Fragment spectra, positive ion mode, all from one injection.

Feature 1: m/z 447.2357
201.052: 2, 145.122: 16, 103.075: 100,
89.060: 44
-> Candidate ion formulas, none certain: C23H36NaO7+ (score 0.40, explains 97%); C18H40O10P+ (score 0.38, explains 97%). Small ions: 145.122 C8H17O2+, 103.075 C5H11O2+, 89.060 C4H9O2+. It comes off at 448 s.

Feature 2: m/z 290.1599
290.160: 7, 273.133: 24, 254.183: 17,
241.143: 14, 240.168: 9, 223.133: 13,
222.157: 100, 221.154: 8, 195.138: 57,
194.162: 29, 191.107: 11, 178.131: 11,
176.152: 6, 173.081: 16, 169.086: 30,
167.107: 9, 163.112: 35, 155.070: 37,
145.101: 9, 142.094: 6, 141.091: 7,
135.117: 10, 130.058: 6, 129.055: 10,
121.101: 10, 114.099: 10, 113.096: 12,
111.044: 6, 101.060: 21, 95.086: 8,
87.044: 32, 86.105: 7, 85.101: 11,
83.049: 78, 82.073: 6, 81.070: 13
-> Likely formula C13H20O6 ([M+NH4]+, ion C13H24NO6+). Estimated probability 0.97. It comes off at 487 s.
Peak assignments: 290.160 C13H24NO6+ precursor; 273.133 C13H21O6+ loss of NH3; 195.138 C12H19O2+ loss of CH5NO4; 191.107 C12H15O2+ loss of CH9NO4; 173.081 C8H13O4+; 169.086 C9H13O3+; 167.107 C10H15O2+; 163.112 C11H15O+; 155.070 C8H11O3+; 145.101 C11H13+; 141.091 C8H13O2+; 135.117 C10H15+; 129.055 C6H9O3+; 121.101 C9H13+; 113.096 C7H13O+; 111.044 C6H7O2+; 101.060 C5H9O2+; 95.086 C7H11+; 87.044 C4H7O2+; 85.101 C6H13+; 83.049 C5H7O+; 81.070 C6H9+
Possible structures for C13H20O6 [M+NH4]+ (probability): 7% CCC1CC(=O)OC(C)CC(=O)OC(C)CC(=O)O1; 6% CC1CCC(=O)OC(C)CC(=O)OC(C)CC(=O)O1 (in silico); 87% other

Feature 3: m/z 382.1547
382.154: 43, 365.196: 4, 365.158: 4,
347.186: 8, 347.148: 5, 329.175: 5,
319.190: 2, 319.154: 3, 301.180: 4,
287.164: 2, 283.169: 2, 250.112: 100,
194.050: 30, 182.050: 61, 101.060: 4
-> Tentatively CSc1nc(NCC=C(C)C)c2ncn(C3OC(CO)C(O)C3O)c2n1 (C16H23N5O4S, [M+H]+). Likely class: Purine nucleosides. Estimated probability 0.70. It comes off at 443 s.
Peak assignments: 382.154 C16H24N5O4S+ precursor; 250.112 C11H16N5S+; 194.050 C7H8N5S+; 182.050 C6H8N5S+; 101.060 C5H9O2+
Possible structures for C16H23N5O4S [M+H]+ (probability): 70% CSc1nc(NCC=C(C)C)c2ncn(C3OC(CO)C(O)C3O)c2n1; 30% other

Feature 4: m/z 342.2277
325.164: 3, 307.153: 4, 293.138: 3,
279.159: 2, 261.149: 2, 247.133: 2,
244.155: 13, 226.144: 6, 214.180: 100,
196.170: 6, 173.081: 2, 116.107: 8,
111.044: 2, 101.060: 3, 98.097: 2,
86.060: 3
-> Ion formula probably C18H32NO5+. Estimated probability 0.61. It comes off at 444 s.
Peak assignments: 244.155 C12H22NO4+ loss of C6H10O; 226.144 C12H20NO3+; 214.180 C12H24NO2+; 196.170 C12H22NO+; 116.107 C6H14NO+

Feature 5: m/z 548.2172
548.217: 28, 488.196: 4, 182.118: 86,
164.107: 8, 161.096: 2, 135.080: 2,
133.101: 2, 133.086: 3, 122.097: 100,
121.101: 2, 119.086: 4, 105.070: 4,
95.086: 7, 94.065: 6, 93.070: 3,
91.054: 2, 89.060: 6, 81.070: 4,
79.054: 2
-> Candidate ion formulas, none certain: C24H40NO9P2+ (score 0.48, explains 100%); C20H38NO16+ (score 0.12, explains 96%). Small ions: 164.107 C10H14NO+, 122.097 C8H12N+, 95.086 C7H11+, 94.065 C6H8N+, 89.060 C4H9O2+. It comes off at 463 s.

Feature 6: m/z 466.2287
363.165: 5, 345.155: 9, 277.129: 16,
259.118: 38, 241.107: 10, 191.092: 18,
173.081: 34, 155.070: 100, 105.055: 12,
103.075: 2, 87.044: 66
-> [M+NH4]+ of C20H32O11, probably CC(O)CC(=O)OC(C)CC(=O)OC(C)CC(=O)OC(C)CC(=O)OC(C)CC(=O)O. Likely class: Carboxylic acids and derivatives. Estimated probability 0.74. It comes off at 441 s.
Peak assignments: 363.165 C16H27O9+; 345.155 C16H25O8+; 277.129 C12H21O7+; 259.118 C12H19O6+; 241.107 C12H17O5+; 191.092 C8H15O5+; 173.081 C8H13O4+; 155.070 C8H11O3+; 105.055 C4H9O3+; 87.044 C4H7O2+
Possible structures for C20H32O11 [M+NH4]+ (probability): 74% CC(O)CC(=O)OC(C)CC(=O)OC(C)CC(=O)OC(C)CC(=O)OC(C)CC(=O)O; 26% other

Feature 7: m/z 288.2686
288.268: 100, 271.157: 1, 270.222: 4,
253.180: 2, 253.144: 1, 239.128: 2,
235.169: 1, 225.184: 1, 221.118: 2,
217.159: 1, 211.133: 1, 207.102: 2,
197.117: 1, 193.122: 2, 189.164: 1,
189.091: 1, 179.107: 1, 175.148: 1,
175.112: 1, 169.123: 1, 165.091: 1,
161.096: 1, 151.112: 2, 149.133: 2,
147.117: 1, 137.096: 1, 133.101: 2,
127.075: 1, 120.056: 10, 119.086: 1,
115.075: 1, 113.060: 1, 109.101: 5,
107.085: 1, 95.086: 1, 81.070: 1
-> Ion formula probably C20H34N+. This scan alone may not settle the call. It comes off at 471 s.

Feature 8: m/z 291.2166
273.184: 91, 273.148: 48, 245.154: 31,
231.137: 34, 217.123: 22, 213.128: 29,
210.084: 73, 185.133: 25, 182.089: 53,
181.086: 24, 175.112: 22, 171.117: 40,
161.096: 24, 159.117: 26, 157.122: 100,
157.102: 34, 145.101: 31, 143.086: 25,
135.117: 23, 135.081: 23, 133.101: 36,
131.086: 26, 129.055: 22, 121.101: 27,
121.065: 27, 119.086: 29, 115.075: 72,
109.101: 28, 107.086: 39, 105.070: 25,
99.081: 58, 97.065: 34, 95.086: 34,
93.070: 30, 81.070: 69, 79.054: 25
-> Ion formula probably C15H31O5+. This scan alone may not settle the call. Estimated probability 0.74. It comes off at 453 s.
Peak assignments: 175.112 C12H15O+; 159.117 C12H15+; 157.122 C9H17O2+; 157.102 C12H13+; 145.101 C11H13+; 143.086 C11H11+; 135.117 C10H15+; 135.081 C9H11O+; 133.101 C10H13+; 131.086 C10H11+; 129.055 C6H9O3+; 121.101 C9H13+; 121.065 C8H9O+; 119.086 C9H11+; 115.075 C6H11O2+; 109.101 C8H13+; 107.086 C8H11+; 105.070 C8H9+; 99.081 C6H11O+; 97.065 C6H9O+; 95.086 C7H11+; 93.070 C7H9+; 81.070 C6H9+; 79.054 C6H7+

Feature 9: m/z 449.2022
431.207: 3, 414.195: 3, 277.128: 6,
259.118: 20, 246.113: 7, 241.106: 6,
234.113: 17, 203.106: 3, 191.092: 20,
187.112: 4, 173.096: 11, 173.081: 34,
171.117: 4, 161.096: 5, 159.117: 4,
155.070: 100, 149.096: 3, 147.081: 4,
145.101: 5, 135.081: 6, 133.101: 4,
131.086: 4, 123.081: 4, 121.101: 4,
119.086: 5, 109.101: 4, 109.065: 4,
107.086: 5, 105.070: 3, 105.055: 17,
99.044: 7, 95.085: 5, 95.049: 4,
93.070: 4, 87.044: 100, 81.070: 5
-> [M+H]+ of C20H32O11; a weak lead is CC(O)CC(=O)OC(C)CC(=O)OC(C)CC(=O)OC(C)CC(=O)OC(C)CC(=O)O or something close to it. Likely class: Carboxylic acids and derivatives. Estimated probability 0.51. It comes off at 440 s.
Peak assignments: 277.128 C12H21O7+; 259.118 C12H19O6+; 191.092 C8H15O5+; 173.096 C12H13O+; 173.081 C8H13O4+; 161.096 C11H13O+; 155.070 C8H11O3+; 145.101 C11H13+; 135.081 C9H11O+; 133.101 C10H13+; 123.081 C8H11O+; 121.101 C9H13+; 119.086 C9H11+; 109.101 C8H13+; 109.065 C7H9O+; 107.086 C8H11+; 105.055 C4H9O3+; 99.044 C5H7O2+; 95.085 C7H11+; 95.049 C6H7O+; 93.070 C7H9+; 87.044 C4H7O2+; 81.070 C6H9+
Possible structures for C20H32O11 [M+H]+ (probability): 31% CC(O)CC(=O)OC(C)CC(=O)OC(C)CC(=O)OC(C)CC(=O)OC(C)CC(=O)O; 69% other

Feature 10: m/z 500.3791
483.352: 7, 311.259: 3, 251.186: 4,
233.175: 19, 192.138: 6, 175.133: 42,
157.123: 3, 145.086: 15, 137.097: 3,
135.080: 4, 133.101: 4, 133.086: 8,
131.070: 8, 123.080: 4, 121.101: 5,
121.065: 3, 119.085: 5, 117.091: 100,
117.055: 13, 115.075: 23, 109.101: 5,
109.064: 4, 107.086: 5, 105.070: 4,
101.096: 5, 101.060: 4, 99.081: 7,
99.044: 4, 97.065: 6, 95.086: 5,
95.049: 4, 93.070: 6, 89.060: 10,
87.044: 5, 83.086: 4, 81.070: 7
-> [M+NH4]+ of C24H50O9, probably PPG (8), CC(O)COC(C)COC(C)COC(C)COC(C)COC(C)COC(C)COC(C)CO. Likely class: Organooxygen compounds. Estimated probability 0.71. It comes off at 480 s.
Peak assignments: 483.352 C24H51O9+ loss of NH3; 233.175 C12H25O4+; 192.138 C12H18NO+; 175.133 C9H19O3+; 145.086 C7H13O3+; 135.080 C9H11O+; 133.101 C10H13+; 133.086 C6H13O3+; 131.070 C6H11O3+; 121.101 C9H13+; 119.085 C9H11+; 117.091 C6H13O2+; 117.055 C5H9O3+; 115.075 C6H11O2+; 109.101 C8H13+; 109.064 C7H9O+; 107.086 C8H11+; 105.070 C8H9+; 101.096 C6H13O+; 101.060 C5H9O2+; 99.081 C6H11O+; 99.044 C5H7O2+; 97.065 C6H9O+; 95.086 C7H11+; 95.049 C6H7O+; 93.070 C7H9+; 89.060 C4H9O2+; 87.044 C4H7O2+; 83.086 C6H11+; 81.070 C6H9+
Possible structures for C24H50O9 [M+NH4]+ (probability): 71% PPG (8), CC(O)COC(C)COC(C)COC(C)COC(C)COC(C)COC(C)COC(C)CO; 5% OCCCOCCCOCCCOCCCOCCCOCCCOCCCOCCCO; 4% CC(O)COC(C)COC(C)COC(C)COCC(C)OCC(C)OCC(C)OCC(C)O; 20% other

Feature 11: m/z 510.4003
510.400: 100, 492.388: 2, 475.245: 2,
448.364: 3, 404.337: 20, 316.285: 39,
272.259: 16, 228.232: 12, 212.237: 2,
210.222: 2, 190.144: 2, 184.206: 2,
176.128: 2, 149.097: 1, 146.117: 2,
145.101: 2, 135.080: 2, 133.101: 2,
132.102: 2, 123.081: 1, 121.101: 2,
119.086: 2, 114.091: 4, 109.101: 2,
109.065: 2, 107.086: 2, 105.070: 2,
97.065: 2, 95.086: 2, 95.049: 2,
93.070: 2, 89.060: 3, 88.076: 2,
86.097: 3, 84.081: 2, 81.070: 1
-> Likely formula C26H55NO8 ([M+H]+, ion C26H56NO8+). This scan alone may not settle the call. Estimated probability 0.71. It comes off at 458 s.
Peak assignments: 510.400 C26H56NO8+ precursor; 492.388 C26H54NO7+ loss of H2O; 448.364 C24H50NO6+ loss of C2H6O2; 404.337 C22H46NO5+; 316.285 C18H38NO3+; 272.259 C16H34NO2+; 228.232 C14H30NO+; 212.237 C14H30N+; 210.222 C14H28N+; 190.144 C9H20NO3+; 184.206 C12H26N+; 176.128 C8H18NO3+; 146.117 C7H16NO2+; 145.101 C11H13+; 132.102 C6H14NO2+; 121.101 C9H13+; 119.086 C9H11+; 114.091 C6H12NO+; 109.101 C8H13+; 109.065 C7H9O+; 107.086 C8H11+; 105.070 C8H9+; 95.086 C7H11+; 95.049 C6H7O+; 93.070 C7H9+; 89.060 C4H9O2+; 88.076 C4H10NO+; 86.097 C5H12N+; 84.081 C5H10N+
Possible structures for C26H55NO8 [M+H]+ (probability): 36% CCCCCCCCCCN(CCOCCOCCOCCO)CCOCCOCCOCCO; 64% other

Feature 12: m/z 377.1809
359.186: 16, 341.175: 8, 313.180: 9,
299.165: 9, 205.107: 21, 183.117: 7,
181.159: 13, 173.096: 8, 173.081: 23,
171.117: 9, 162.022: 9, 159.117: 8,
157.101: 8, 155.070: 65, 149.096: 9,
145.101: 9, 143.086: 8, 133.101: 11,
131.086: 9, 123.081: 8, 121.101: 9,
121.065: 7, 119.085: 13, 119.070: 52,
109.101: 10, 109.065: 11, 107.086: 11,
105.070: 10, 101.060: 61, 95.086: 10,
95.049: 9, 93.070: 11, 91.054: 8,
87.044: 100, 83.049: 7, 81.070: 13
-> Ion formula probably C17H29O9+. Estimated probability 0.67. It comes off at 459 s.
Peak assignments: 205.107 C9H17O5+; 183.117 C14H15+; 181.159 C12H21O+; 173.096 C12H13O+; 173.081 C8H13O4+; 171.117 C13H15+; 159.117 C12H15+; 157.101 C12H13+; 155.070 C8H11O3+; 149.096 C10H13O+; 145.101 C11H13+; 143.086 C11H11+; 133.101 C10H13+; 131.086 C10H11+; 123.081 C8H11O+; 121.101 C9H13+; 121.065 C8H9O+; 119.085 C9H11+; 119.070 C5H11O3+; 109.101 C8H13+; 109.065 C7H9O+; 107.086 C8H11+; 105.070 C8H9+; 101.060 C5H9O2+; 95.086 C7H11+; 95.049 C6H7O+; 93.070 C7H9+; 91.054 C7H7+; 87.044 C4H7O2+; 83.049 C5H7O+; 81.070 C6H9+

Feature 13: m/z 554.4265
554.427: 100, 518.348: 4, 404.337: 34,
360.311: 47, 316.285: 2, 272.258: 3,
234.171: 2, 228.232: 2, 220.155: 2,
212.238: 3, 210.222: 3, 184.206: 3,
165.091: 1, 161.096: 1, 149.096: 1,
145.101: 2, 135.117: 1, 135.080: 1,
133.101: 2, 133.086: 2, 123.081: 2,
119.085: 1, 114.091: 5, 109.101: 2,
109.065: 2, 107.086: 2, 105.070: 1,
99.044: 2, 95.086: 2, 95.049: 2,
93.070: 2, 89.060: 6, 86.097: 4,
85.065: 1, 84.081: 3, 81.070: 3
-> Likely formula C28H59NO9 ([M+H]+, ion C28H60NO9+). Estimated probability 0.77. It comes off at 465 s.
Peak assignments: 554.427 C28H60NO9+ precursor; 404.337 C22H46NO5+; 360.311 C20H42NO4+; 272.258 C16H34NO2+; 228.232 C14H30NO+; 220.155 C10H22NO4+; 212.238 C14H30N+; 210.222 C14H28N+; 184.206 C12H26N+; 145.101 C11H13+; 114.091 C6H12NO+; 107.086 C8H11+; 95.086 C7H11+; 89.060 C4H9O2+; 86.097 C5H12N+; 84.081 C5H10N+; 81.070 C6H9+
Possible structures for C28H59NO9 [M+H]+ (probability): 21% CCCCCCCCCCN(CCOCCOCCOCCO)CCOCCOCCOCCOCCO (in silico); 79% other

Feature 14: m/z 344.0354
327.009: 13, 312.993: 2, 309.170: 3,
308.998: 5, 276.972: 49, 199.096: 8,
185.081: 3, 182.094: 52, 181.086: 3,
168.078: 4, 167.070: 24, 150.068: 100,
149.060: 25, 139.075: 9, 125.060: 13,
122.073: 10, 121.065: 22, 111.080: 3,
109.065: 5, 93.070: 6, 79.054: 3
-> Candidate ion formulas, none certain: C14H15ClNO5S+ (score 0.41, explains 98%). Losses from the precursor: NH3 to 327.009. Small ions: 125.060 C7H9O2+, 121.065 C8H9O+, 93.070 C7H9+. It comes off at 464 s.

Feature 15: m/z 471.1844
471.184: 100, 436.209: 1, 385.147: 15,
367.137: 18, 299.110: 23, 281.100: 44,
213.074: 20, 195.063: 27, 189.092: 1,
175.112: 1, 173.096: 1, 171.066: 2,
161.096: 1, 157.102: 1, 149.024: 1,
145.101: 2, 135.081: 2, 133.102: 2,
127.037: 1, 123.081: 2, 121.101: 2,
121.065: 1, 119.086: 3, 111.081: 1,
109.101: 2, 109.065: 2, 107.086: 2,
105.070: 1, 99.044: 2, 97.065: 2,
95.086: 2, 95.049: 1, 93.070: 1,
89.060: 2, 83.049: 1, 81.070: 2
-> [M+Na]+ of C20H32O11, probably CC(O)CC(=O)OC(C)CC(=O)OC(C)CC(=O)OC(C)CC(=O)OC(C)CC(=O)O. Likely class: Carboxylic acids and derivatives. Estimated probability 0.76. It comes off at 441 s.
Peak assignments: 471.184 C20H32NaO11+ precursor; 385.147 C16H26NaO9+ loss of C4H6O2; 367.137 C16H24NaO8+; 299.110 C12H20NaO7+; 281.100 C12H18NaO6+; 213.074 C8H14NaO5+; 195.063 C8H12NaO4+; 171.066 C8H11O4+; 123.081 C8H11O+; 119.086 C9H11+; 109.065 C7H9O+; 107.086 C8H11+; 99.044 C5H7O2+; 95.086 C7H11+; 81.070 C6H9+
Possible structures for C20H32O11 [M+Na]+ (probability): 76% CC(O)CC(=O)OC(C)CC(=O)OC(C)CC(=O)OC(C)CC(=O)OC(C)CC(=O)O; 24% other

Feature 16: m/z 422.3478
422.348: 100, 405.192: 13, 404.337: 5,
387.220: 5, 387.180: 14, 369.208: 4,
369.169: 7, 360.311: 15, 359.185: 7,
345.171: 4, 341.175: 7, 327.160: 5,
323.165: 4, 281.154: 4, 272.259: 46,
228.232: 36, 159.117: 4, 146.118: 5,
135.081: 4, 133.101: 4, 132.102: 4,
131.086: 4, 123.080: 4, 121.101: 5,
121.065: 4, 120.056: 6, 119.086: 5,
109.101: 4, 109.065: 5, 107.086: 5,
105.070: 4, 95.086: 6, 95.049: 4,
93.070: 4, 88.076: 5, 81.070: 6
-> Likely formula C22H47NO6 ([M+H]+, ion C22H48NO6+). Estimated probability 0.73. It comes off at 455 s.
Peak assignments: 422.348 C22H48NO6+ precursor; 404.337 C22H46NO5+ loss of H2O; 360.311 C20H42NO4+ loss of C2H6O2; 272.259 C16H34NO2+; 228.232 C14H30NO+; 159.117 C12H15+; 146.118 C7H16NO2+; 135.081 C9H11O+; 133.101 C10H13+; 132.102 C6H14NO2+; 131.086 C10H11+; 123.080 C8H11O+; 121.101 C9H13+; 121.065 C8H9O+; 119.086 C9H11+; 109.101 C8H13+; 109.065 C7H9O+; 107.086 C8H11+; 105.070 C8H9+; 95.086 C7H11+; 95.049 C6H7O+; 93.070 C7H9+; 88.076 C4H10NO+; 81.070 C6H9+

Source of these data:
Source given for the study: environmental samples
Instrument: Q Exactive
Study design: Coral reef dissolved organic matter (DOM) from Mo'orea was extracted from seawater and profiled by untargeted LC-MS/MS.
Method: Q Exactive LC-MS/MS, PPL extract
Setting: coral reef, Mo'orea
Material: seawater DOM (PPL extract)
Study: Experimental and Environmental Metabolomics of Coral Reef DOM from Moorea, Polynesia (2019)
